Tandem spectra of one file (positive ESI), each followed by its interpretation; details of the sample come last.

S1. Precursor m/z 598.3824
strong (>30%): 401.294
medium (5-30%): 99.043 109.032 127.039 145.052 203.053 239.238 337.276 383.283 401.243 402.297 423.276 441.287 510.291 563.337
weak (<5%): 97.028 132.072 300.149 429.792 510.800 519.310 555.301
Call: Best ion formula, uncertain: C28H56NO12+. tR 5.9 min.
Peaks:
- 563.337: C28H51O11+
- 510.291: C23H44NO11+
- 401.243: C17H37O10+
- 239.238: C16H31O+
- 203.053: C8H11O6+
- 127.039: C6H7O3+
- 99.043: C5H7O2+
- 97.028: C5H5O2+

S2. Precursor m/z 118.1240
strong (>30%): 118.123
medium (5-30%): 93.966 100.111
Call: Best ion formula, uncertain: C6H16NO+. This ion alone may not settle the call. tR 9.9 min.
Peaks:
- 118.123: C6H16NO+ precursor
- 100.111: C6H14N+

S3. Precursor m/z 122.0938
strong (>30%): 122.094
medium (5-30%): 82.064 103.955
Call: Best ion formula, uncertain: C6H13NNa+. This ion alone may not settle the call. tR 10.1 min.

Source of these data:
Organism: Homo sapiens
Mass spectrometer: impact
Material: feces
Method: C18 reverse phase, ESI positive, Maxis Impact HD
Clinical group: healthy
Extract: ethanol-water (9:1)
Time: day 24
Study: Malawi Legume Study
Tags: Stool, metabolomics
Accession: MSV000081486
